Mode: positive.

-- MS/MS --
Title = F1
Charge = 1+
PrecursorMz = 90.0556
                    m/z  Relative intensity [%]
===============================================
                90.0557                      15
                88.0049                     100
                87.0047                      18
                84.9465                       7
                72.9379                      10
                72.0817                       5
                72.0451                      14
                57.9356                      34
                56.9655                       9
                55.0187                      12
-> Neutral losses: H2O to 72.0451, H2O + NH3 to 55.0187. By mass alone: 72.0451 C3H6NO+. No confident formula. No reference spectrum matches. RT 998 s.

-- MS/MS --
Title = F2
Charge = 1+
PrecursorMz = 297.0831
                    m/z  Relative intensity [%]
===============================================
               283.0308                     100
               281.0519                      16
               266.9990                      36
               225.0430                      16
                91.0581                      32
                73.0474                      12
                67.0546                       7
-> Probably not a sample metabolite as such: iron adduct ion, FeC10H25O4S+. RT 678 s.

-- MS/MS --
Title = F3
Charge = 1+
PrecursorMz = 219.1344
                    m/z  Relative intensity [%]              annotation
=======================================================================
               219.1365                       6  C9H19N2O4+ precursor
               203.1428                       4
               173.1289                      21 C8H17N2O2+ (CH2O2 lost)
               148.0605                       6 C5H10NO4+ (C4H9N lost)
               132.1022                      34 C6H14NO2+ (C3H5NO2 lost)
                86.0971                     100               C5H12N+
                74.0607                      18               C3H8NO+
                72.0815                      18               C4H10N+
                60.0452                      50               C2H6NO+
-> C9H19N2O4+; most likely C9H18N2O4 as [M+H]+. No structure assigned. Class: Carboxylic acids and derivatives. RT 1022 s.
Ranked candidates for C9H18N2O4 [M+H]+: Serylleucine, CC(C)CC(NC(=O)C(N)CO)C(=O)O, p=30% | Ser-Ile, CCC(C)C(NC(=O)C(N)CO)C(=O)O, p=13% | something else, p=57%

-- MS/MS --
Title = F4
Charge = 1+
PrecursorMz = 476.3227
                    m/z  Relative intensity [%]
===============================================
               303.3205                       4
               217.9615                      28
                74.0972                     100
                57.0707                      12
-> By mass alone: 74.0972 C4H12N+. Candidate ion formulas, none certain: C24H46NO8+ 0.21. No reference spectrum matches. RT 730 s.

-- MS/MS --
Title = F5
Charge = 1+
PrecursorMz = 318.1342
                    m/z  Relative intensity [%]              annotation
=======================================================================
               318.1331                       9  C17H20NO5+ precursor
               290.1029                     100 C15H16NO5+ (C2H4 lost)
               290.0685                       5
               272.0915                      64
               228.1009                      13            C11H16O5+•
               200.1064                      15
               163.0989                       5
-> C17H20NO5+; most likely C17H19NO5 as [M+H]+. No structure assigned. RT 516 s.

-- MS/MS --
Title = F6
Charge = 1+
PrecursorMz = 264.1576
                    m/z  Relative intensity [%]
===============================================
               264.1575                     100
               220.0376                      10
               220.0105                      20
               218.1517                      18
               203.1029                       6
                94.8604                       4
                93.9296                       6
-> Composition C13H23NNaO3+; not identified further. A better scan would help confirm this. RT 612 s.

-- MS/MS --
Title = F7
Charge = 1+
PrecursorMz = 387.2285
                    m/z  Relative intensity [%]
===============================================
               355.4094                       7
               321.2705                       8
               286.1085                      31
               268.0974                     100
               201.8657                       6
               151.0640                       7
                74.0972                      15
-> Tentative composition C22H31N2O4+. Some main peaks are unassigned, so the spectrum may be mixed. RT 680 s.

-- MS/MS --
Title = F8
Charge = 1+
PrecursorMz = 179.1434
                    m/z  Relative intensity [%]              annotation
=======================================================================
               179.1433                     100    C12H19O+ precursor
               138.9461                       6
               137.1328                      63  C10H17+ (C2H2O lost)
               137.0965                      95   C9H13O+ (C3H6 lost)
               135.1170                      22  C10H15+ (C2H4O lost)
               123.0810                      15   C8H11O+ (C4H8 lost)
               121.1018                      19   C9H13+ (C3H6O lost)
               119.0859                      13   C9H11+ (C3H8O lost)
               107.0862                      13   C8H11+ (C4H8O lost)
               105.0702                       6   C8H9+ (C4H10O lost)
                95.0863                      49   C7H11+ (C5H8O lost)
                95.0492                       5   C6H7O+ (C6H12 lost)
                89.8969                       5
                81.0708                      10   C6H9+ (C6H10O lost)
                59.0501                      12                C3H7O+
                57.0707                       7                 C4H9+
-> C12H19O+; most likely C12H18O as [M+H]+. No structure assigned. RT 662 s.

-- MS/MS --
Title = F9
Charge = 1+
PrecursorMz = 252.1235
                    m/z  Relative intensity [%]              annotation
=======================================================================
               252.1233                      51  C13H18NO4+ precursor
               227.7544                       6
               224.0923                      70 C11H14NO4+ (C2H4 lost)
               196.0609                     100 C9H10NO4+ (C4H8 lost)
               104.1074                       6              C5H14NO+
-> Likely CCOC(=O)c1cc(C(=O)OCC)c(C)nc1C (C13H17NO4, [M+H]+). RT 610 s.
Ranked candidates for C13H17NO4 [M+H]+: CCOC(=O)c1cc(C(=O)OCC)c(C)nc1C, p=73% | something else, p=27%

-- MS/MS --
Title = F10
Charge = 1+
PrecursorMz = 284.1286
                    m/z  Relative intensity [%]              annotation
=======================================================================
               284.1286                     100  C17H18NO3+ precursor
               269.9789                       5
               266.1182                      52 C17H16NO2+ (H2O lost)
               242.1186                       5 C15H16NO2+ (C2H2O lost)
               118.9901                       2
               113.9225                       2
-> Likely Coumarin 334, CC(=O)c1cc2cc3c4c(c2oc1=O)CCCN4CCC3 (C17H17NO3, [M+H]+). RT 629 s.
Ranked candidates for C17H17NO3 [M+H]+: Coumarin 334, CC(=O)c1cc2cc3c4c(c2oc1=O)CCCN4CCC3, p=81% | something else, p=19%

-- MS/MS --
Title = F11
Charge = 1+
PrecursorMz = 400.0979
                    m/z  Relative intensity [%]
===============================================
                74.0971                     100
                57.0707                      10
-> By mass alone: 74.0971 C4H12N+. Candidate ion formulas, none certain: C17H23NO6PS+ 0.12. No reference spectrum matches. RT 644 s.

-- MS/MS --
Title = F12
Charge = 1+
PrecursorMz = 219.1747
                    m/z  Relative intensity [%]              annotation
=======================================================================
               219.1746                     100    C15H23O+ precursor
               203.1431                      27   C14H19O+ (CH4 lost)
               145.1008                       2 C11H13+ (C4H10O lost)
               135.1171                       2  C10H15+ (C5H8O lost)
               135.0799                       2
               133.1015                       4 C10H13+ (C5H10O lost)
               121.1017                       4  C9H13+ (C6H10O lost)
               121.0652                       3   C8H9O+ (C7H14 lost)
               119.0859                      23                C9H11+
               109.0658                       2                C7H9O+
               105.0707                       3                 C8H9+
                93.0701                       2                 C7H9+
                81.0710                       2                 C6H9+
                55.0553                       2                 C4H7+
-> Tentatively 3,5-Di-tert-butyl-4-hydroxybenzyl alcohol, CC(C)(C)c1cc(CO)cc(C(C)(C)C)c1O (C15H24O2, [M+H-H2O]+). Class: Benzene and substituted derivatives. RT 697 s.
Ranked candidates for C15H24O2 [M+H-H2O]+: 3,5-Di-tert-butyl-4-hydroxybenzyl alcohol, CC(C)(C)c1cc(CO)cc(C(C)(C)C)c1O, p=63% | 2,6-di-tert-butyl-4-methoxyphenol, COc1cc(C(C)(C)C)c(O)c(C(C)(C)C)c1, p=3% | something else, p=34%

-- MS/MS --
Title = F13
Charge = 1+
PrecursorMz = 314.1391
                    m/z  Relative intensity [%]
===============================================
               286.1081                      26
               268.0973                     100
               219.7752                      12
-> Neutral losses: C2H4 to 286.1081, C2H6O to 268.0973. Candidate ion formulas, none certain: C18H20NO4+ 0.93. Top candidate: [M+H]+ of C18H19NO4. If C18H20NO4+: main product ions: 286.1081 C16H16NO4+, 268.0973 C16H14NO3+. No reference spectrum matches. RT 492 s.

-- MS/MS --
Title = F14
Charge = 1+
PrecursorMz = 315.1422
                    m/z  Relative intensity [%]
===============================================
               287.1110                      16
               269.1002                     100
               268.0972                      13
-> Neutral losses: C2H4 to 287.1110, C2H6O to 269.1002. Candidate ion formulas, none certain: C13H24NaO7+ 0.31; C19H23O2S+ 0.12. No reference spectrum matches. RT 651 s.

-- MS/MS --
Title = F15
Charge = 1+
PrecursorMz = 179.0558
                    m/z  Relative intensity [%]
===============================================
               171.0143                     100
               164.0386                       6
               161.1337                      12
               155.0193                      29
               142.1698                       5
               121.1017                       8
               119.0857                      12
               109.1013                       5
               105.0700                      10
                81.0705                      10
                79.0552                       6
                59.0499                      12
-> No confident formula. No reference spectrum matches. RT 614 s.

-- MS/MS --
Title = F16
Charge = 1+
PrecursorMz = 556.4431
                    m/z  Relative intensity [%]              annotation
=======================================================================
               226.8299                       6
               177.1125                       9              C8H17O4+
               133.0865                      38              C6H13O3+
               117.0918                       6              C6H13O2+
                89.0604                     100               C4H9O2+
                85.1018                      18                C6H13+
                73.0653                       9                C4H9O+
                71.0863                      32                C5H11+
                57.0707                      37                 C4H9+
-> [M+NH4]+ of C28H58O9; a weak lead is Octaethylene glycol monododecyl ether, CCCCCCCCCCCCOCCOCCOCCOCCOCCOCCOCCOCCO or something close to it. Class: Organooxygen compounds. RT 725 s.
Ranked candidates for C28H58O9 [M+NH4]+: Octaethylene glycol monododecyl ether, CCCCCCCCCCCCOCCOCCOCCOCCOCCOCCOCCOCCO, p=57% | something else, p=43%

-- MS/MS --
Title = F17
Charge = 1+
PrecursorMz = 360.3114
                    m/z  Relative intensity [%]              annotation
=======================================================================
               303.3305                       5
               293.1091                       4
               280.7335                       5
               255.1221                       4
               218.7450                      20
                74.0972                     100               C4H12N+
                66.9385                       5
                57.9409                       4
                57.0705                      10                 C4H9+
-> Tentative composition C20H42NO4+. Another ion of the same compound would help confirm this. RT 733 s.

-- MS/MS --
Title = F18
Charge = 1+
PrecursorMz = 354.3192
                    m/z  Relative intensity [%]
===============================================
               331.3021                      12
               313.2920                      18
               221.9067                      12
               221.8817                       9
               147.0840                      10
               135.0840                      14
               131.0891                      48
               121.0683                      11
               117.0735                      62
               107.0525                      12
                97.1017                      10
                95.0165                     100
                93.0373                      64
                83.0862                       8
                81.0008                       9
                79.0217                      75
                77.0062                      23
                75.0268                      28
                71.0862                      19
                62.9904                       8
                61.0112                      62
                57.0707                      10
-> By mass alone: 97.1017 C7H13+, 83.0862 C6H11+, 71.0862 C5H11+. No confident formula. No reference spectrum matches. RT 709 s.

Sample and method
Acquired on: Q Exactive HF
Run details: run type: pooled QC
Title: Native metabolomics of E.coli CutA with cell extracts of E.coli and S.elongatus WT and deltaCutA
Keywords: CutA, native metabolomics
Repository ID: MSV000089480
